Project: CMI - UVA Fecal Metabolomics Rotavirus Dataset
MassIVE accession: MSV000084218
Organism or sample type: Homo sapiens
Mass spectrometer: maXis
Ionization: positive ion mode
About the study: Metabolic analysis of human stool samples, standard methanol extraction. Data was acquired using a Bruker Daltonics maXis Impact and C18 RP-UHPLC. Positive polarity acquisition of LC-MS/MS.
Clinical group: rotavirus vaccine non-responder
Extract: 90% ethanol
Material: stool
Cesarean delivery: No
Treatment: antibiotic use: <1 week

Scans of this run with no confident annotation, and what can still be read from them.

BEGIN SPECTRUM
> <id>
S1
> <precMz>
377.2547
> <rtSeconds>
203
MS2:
375.1797 / 0.18
360.2482 / 0.21
359.2443 / 1.00 C19H35O6+ loss of H2O
359.1986 / 0.07
357.2180 / 0.08
285.2048 / 0.10
283.1379 / 0.07
281.1561 / 0.06
279.1253 / 0.06
262.1376 / 0.10
249.1843 / 0.08
247.1370 / 0.07
247.1146 / 0.06
236.0902 / 0.07
227.1275 / 0.15
217.1445 / 0.74 C11H21O4+
213.1275 / 0.08
201.1458 / 0.06
199.1315 / 0.10
169.1099 / 0.06
165.1242 / 0.08
153.0858 / 0.08
149.0619 / 0.11
144.1115 / 0.07
143.1059 / 0.42
137.0612 / 0.11 C8H9O2+
130.9985 / 0.07 C4H3O5+
125.0968 / 0.28 C8H13O+
107.0855 / 0.08 C8H11+
107.0728 / 0.06
97.1020 / 0.22 C7H13+
95.0858 / 0.16 C7H11+
86.0967 / 0.06
83.0860 / 0.11 C6H11+
83.0495 / 0.10 C5H7O+
79.0545 / 0.09 C6H7+
END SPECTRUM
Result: Ion formula probably C19H37O7+.

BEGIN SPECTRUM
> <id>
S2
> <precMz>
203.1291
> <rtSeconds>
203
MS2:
203.1297 / 0.78 precursor
200.1054 / 0.03
193.1009 / 0.03
193.0785 / 0.02
190.1159 / 0.02
189.1133 / 0.09 C9H17O4+ loss of CH2
187.1281 / 0.03
185.1183 / 0.10 C10H17O3+ loss of H2O
185.0737 / 0.03
181.1260 / 0.02
171.1041 / 0.11
167.1073 / 0.06 C10H15O2+ loss of 2 H2O
163.1148 / 0.19
160.9710 / 0.02
157.1218 / 0.23
157.0843 / 0.02
153.0924 / 0.19 C9H13O2+ loss of CH6O2
153.0686 / 0.03
145.1062 / 0.02
144.0817 / 0.02
140.0157 / 0.02
135.0796 / 0.17
126.0988 / 0.07
125.0973 / 1.00 C8H13O+ loss of C2H6O3
117.0705 / 0.02
111.0814 / 0.02
107.0867 / 0.16 C8H11+ loss of C2H8O4
97.1007 / 0.43 C7H13+
95.0169 / 0.03
93.0729 / 0.04
84.9596 / 0.02
83.0847 / 0.14
81.0702 / 0.07 C6H9+
79.0542 / 0.03
END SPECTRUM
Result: Tentatively COC(=O)CCCCCCCC(=O)O (C10H18O4, [M+H]+). Estimated probability 0.62.
Possible structures for C10H18O4 [M+H]+ (probability): COC(=O)CCCCCCCC(=O)O, p=0.62 | Sebacic acid, O=C(O)CCCCCCCCC(=O)O, p=0.09 | other, p=0.29

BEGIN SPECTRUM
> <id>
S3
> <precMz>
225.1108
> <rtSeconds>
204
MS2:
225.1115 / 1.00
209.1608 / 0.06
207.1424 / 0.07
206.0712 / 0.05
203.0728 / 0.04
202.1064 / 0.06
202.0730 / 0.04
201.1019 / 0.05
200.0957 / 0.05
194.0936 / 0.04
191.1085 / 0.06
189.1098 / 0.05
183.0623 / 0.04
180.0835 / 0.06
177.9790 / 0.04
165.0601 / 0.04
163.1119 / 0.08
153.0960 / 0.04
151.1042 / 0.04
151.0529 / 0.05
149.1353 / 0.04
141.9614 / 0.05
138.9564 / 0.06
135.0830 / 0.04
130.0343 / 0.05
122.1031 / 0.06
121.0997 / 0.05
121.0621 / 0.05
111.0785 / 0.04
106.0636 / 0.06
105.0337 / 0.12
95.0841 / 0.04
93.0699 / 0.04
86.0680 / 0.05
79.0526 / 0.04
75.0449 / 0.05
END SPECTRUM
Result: Ion formula C10H18NaO4+; adduct and structure open. This ion alone may not settle the call.

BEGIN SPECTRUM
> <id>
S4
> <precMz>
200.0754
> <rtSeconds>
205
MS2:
200.0749 / 0.29 precursor
194.9407 / 0.03
193.0385 / 0.02
192.0945 / 0.03
189.0985 / 0.03
188.0946 / 0.02
181.0818 / 0.03
179.0060 / 0.03
177.0963 / 0.03
176.9889 / 0.02
174.0123 / 0.02
173.0446 / 0.03
171.0676 / 0.02
167.0512 / 0.06
159.9689 / 0.04
159.0571 / 0.03
157.0172 / 0.02
156.0502 / 0.03
156.0197 / 0.13
155.0176 / 1.00 C7H7O2S+ loss of C2H7N
153.1351 / 0.03
144.0239 / 0.02
141.1326 / 0.03
133.1027 / 0.03
131.0386 / 0.03
123.0810 / 0.02
121.1037 / 0.02
120.0638 / 0.02
119.0573 / 0.11
109.0657 / 0.26 C7H9O+ loss of C2H5NOS
109.0278 / 0.03
106.0399 / 0.04
92.0570 / 0.06
91.0547 / 0.41 C7H7+
83.0869 / 0.02
END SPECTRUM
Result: Ion formula C9H14NO2S+; adduct and structure open. A better scan would help confirm this. Estimated probability 0.98.

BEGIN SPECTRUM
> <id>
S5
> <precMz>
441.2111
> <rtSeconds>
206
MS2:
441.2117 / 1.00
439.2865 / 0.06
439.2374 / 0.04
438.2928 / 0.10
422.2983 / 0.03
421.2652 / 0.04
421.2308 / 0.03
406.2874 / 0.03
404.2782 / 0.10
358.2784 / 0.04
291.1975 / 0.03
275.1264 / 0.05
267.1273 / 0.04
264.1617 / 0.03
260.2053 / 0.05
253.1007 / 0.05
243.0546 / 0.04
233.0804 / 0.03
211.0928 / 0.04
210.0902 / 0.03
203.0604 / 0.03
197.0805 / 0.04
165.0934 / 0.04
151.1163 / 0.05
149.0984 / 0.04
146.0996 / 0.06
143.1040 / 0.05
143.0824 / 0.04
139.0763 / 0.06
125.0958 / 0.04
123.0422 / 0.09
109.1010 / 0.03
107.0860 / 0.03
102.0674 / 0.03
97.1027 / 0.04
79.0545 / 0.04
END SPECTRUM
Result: Ion formula C20H34NaO9+; adduct and structure open. This ion alone may not settle the call.

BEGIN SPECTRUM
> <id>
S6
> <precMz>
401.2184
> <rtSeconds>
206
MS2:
401.2237 / 0.46
399.2599 / 0.11
399.1883 / 0.13
381.3126 / 0.12
348.2139 / 0.10
346.1867 / 0.12
334.0708 / 0.10
286.1023 / 0.09
241.1412 / 0.11
231.0595 / 0.12
227.1280 / 0.30 C12H19O4+
227.0671 / 0.11
213.1190 / 0.16
211.1405 / 0.09
202.1468 / 0.09
197.0123 / 0.11
193.1340 / 0.10
189.1164 / 0.10
175.0927 / 0.12
149.0596 / 1.00 C9H9O2+
147.0466 / 0.14
143.1082 / 0.09 C8H15O2+
135.0805 / 0.11 C9H11O+
133.0899 / 0.09
125.0958 / 0.27 C8H13O+
123.1174 / 0.17 C9H15+
119.0858 / 0.26 C9H11+
109.1003 / 0.10
107.0870 / 0.11 C8H11+
105.0341 / 0.22 C7H5O+
99.0802 / 0.11 C6H11O+
93.0718 / 0.19
89.0614 / 0.17
85.0288 / 0.20 C4H5O2+
83.0870 / 0.54
81.0698 / 0.13 C6H9+
END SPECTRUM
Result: Ion formula probably C20H33O8+. Estimated probability 0.57.

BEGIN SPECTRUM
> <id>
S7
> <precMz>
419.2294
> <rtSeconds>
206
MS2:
417.2305 / 0.09
403.2293 / 0.05
402.2207 / 0.23
401.3029 / 0.06
401.2204 / 1.00 C20H33O8+ loss of H2O
401.1740 / 0.05
384.2129 / 0.08
383.2083 / 0.48 C20H31O7+ loss of 2 H2O
347.2741 / 0.05
286.1417 / 0.05
250.1546 / 0.04
246.1442 / 0.06
245.1401 / 0.52 C12H21O5+
232.1276 / 0.08
231.1244 / 0.53 C11H19O5+
228.1315 / 0.10
227.1289 / 0.96 C12H19O4+
214.1125 / 0.09
213.1135 / 0.75 C11H17O4+
189.1131 / 0.27 C9H17O4+
175.0985 / 0.16
172.1044 / 0.06
171.1026 / 0.12 C9H15O3+
157.0848 / 0.24
149.0579 / 0.05
139.0757 / 0.07 C8H11O2+
135.0859 / 0.07
126.1006 / 0.06
125.0966 / 0.31 C8H13O+
111.0815 / 0.17 C7H11O+
107.0857 / 0.13 C8H11+
97.1022 / 0.31 C7H13+
93.0706 / 0.09 C7H9+
83.0855 / 0.50 C6H11+
83.0501 / 0.05 C5H7O+
79.0546 / 0.06 C6H7+
END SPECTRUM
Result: Ion formula probably C20H35O9+.

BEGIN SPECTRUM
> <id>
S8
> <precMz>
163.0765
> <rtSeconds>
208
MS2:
163.0770 / 0.77 precursor
149.0654 / 0.02
127.1075 / 0.03
125.0998 / 0.03
119.0874 / 0.03
118.0437 / 0.03
116.9638 / 0.04
106.0423 / 0.04
105.0334 / 1.00 C7H5O+ loss of C3H6O
99.0427 / 0.02
95.0105 / 0.03
93.0353 / 0.04
89.0126 / 0.03
81.0681 / 0.03
END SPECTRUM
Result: Ion formula C10H11O2+; adduct and structure open. A better scan would help confirm this. Estimated probability 0.97.
Possible structures for C10H10O2 [M+H]+ (probability): Benzoylacetone, CC(=O)CC(=O)c1ccccc1, p=0.44 | Allyl benzoate, C=CCOC(=O)c1ccccc1, p=0.09 | other, p=0.47

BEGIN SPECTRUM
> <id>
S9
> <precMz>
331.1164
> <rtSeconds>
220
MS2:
331.1182 / 1.00 precursor
329.1820 / 0.03
293.2141 / 0.06
291.1152 / 0.05
289.0866 / 0.03
282.0846 / 0.04
270.1718 / 0.03
233.0766 / 0.03
231.2174 / 0.03
227.0569 / 0.04 C10H11O6+
222.0864 / 0.03
213.1232 / 0.03
209.1422 / 0.03
195.0355 / 0.03
193.1250 / 0.04
189.1084 / 0.04
179.1101 / 0.04
162.0562 / 0.03
159.1184 / 0.04 C12H15+
159.0705 / 0.03
155.1404 / 0.05
150.0626 / 0.07
149.0600 / 0.85 C9H9O2+
147.1150 / 0.03
143.1043 / 0.03
133.0671 / 0.03
123.1171 / 0.03
121.1008 / 0.03
110.9800 / 0.03
107.0857 / 0.04 C8H11+
105.0339 / 0.17 C7H5O+
102.0445 / 0.03
99.0790 / 0.03
95.0497 / 0.05 C6H7O+
85.0650 / 0.08 C5H9O+
83.0511 / 0.07
END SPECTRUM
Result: Ion formula probably C16H20NaO6+. Estimated probability 0.80.

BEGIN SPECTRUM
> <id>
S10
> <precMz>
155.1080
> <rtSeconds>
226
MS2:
155.1094 / 0.31
140.9505 / 0.08
139.0043 / 0.05
137.0984 / 0.48
132.0445 / 0.06
131.9694 / 0.02
127.1056 / 0.05
126.0571 / 0.06
113.9653 / 0.10
110.1039 / 0.04
109.1022 / 1.00 C8H13+ loss of CH2O2
109.0650 / 0.05 C7H9O+ loss of C2H6O
109.0312 / 0.08
107.0847 / 0.06
102.9455 / 0.07
101.9177 / 0.06
101.0591 / 0.06 C5H9O2+ loss of C4H6
99.0462 / 0.06
97.0652 / 0.08 C6H9O+ loss of C3H6O
97.0543 / 0.05
95.0856 / 0.21 C7H11+ loss of C2H4O2
95.0486 / 0.04 C6H7O+ loss of C3H8O
83.0502 / 0.05 C5H7O+ loss of C4H8O
81.0699 / 0.07 C6H9+ loss of C3H6O2
81.0341 / 0.13 C5H5O+ loss of C4H10O
END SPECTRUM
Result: Ion formula C9H15O2+; adduct and structure open. A better scan would help confirm this. Estimated probability 0.96.

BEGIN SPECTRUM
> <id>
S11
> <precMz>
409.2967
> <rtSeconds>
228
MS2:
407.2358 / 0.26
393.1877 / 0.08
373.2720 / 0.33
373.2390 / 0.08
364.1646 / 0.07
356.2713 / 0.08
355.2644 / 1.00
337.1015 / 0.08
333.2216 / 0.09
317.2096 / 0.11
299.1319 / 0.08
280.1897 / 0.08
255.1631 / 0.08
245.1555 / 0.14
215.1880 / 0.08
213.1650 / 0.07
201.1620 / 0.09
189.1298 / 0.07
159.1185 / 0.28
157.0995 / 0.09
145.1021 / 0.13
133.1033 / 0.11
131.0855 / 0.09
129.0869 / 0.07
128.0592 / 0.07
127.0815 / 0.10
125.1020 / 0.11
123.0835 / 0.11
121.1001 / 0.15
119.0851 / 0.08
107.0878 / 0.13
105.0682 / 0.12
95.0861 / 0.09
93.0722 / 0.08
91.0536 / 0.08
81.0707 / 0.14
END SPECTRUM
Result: Ion formula C24H41O5+; adduct and structure open.

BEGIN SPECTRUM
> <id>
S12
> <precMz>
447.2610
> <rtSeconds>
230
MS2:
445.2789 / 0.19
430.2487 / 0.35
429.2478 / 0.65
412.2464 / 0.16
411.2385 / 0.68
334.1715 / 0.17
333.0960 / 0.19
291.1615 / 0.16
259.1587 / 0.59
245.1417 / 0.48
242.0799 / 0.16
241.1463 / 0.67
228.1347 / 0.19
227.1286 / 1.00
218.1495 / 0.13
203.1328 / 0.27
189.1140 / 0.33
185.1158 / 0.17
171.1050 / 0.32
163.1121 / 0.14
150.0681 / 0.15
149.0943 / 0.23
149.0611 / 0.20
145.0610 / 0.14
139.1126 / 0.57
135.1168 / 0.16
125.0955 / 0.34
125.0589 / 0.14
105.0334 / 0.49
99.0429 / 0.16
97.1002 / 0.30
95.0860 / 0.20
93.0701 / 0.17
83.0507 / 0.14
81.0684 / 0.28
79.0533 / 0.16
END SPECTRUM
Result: Ion formula probably C22H39O9+.

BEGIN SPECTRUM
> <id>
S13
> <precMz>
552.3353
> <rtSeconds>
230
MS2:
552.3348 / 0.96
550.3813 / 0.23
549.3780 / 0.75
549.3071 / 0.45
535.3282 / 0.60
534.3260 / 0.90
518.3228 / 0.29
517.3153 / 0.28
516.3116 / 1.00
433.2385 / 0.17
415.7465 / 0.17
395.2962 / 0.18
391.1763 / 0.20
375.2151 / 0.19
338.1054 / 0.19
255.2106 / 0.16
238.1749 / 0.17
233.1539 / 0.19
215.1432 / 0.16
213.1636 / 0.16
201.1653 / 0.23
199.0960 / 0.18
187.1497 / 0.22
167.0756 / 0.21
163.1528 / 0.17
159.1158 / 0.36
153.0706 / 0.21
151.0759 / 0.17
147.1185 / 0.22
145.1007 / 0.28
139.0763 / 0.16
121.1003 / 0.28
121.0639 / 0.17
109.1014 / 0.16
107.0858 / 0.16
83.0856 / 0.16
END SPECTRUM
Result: Ion formula probably C30H50NO6S+. A better scan would help confirm this.

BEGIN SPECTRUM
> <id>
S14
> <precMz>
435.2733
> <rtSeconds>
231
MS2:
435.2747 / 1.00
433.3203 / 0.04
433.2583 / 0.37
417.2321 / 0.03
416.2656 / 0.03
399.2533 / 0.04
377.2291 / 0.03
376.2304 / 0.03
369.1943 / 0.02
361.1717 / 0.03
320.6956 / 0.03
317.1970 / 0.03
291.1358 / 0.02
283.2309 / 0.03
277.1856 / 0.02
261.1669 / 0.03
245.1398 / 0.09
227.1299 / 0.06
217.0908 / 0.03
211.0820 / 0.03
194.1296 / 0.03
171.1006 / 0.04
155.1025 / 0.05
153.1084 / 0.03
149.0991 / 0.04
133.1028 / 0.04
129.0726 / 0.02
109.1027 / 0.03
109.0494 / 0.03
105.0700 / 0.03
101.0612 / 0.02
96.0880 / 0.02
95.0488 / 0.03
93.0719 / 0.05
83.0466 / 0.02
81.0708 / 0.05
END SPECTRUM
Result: Mass differences fit 2 H2O to 399.2533. Low-mass fragments fit 109.0494 C3H9O4+, 105.0700 C8H9+, 81.0708 C6H9+. Formula: undetermined. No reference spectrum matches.

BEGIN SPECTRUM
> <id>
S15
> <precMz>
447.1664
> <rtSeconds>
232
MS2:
445.2513 / 0.03
411.2393 / 0.03
281.1039 / 0.03
207.1352 / 0.02
194.0926 / 0.02
193.0868 / 0.13 C11H13O3+
150.0643 / 0.09
150.0244 / 0.03
149.0607 / 1.00 C9H9O2+
149.0242 / 0.40 C8H5O3+
125.0936 / 0.07
121.0290 / 0.02
117.0716 / 0.02
107.0881 / 0.03
105.0335 / 0.26 C7H5O+
93.0673 / 0.02
89.0598 / 0.26 C4H9O2+
77.0361 / 0.03
END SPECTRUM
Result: Ion formula probably C23H27O9+. Estimated probability 0.90.
Possible structures for C23H26O9 [M+H]+ (probability): O=C(OCCOCCOCCOCCOC(=O)c1ccccc1C(=O)O)c1ccccc1 (in silico), p=0.13 | O=C(OCCOCCOC(=O)c1ccccc1C(=O)OCCOCCO)c1ccccc1 (in silico), p=0.06 | other, p=0.81

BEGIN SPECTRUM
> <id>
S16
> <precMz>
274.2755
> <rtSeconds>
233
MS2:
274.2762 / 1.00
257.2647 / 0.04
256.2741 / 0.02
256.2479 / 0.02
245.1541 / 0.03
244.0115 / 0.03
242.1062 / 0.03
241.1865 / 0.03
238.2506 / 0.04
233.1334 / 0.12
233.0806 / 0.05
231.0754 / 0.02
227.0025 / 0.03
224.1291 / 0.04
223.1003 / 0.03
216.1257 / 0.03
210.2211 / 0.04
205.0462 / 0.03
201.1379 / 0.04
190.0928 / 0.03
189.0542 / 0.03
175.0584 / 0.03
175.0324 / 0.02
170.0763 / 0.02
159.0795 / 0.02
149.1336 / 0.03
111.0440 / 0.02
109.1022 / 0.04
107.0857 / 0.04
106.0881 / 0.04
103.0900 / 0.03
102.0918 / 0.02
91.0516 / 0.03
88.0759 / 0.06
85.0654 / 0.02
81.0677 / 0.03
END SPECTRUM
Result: Ion formula probably C16H36NO2+.
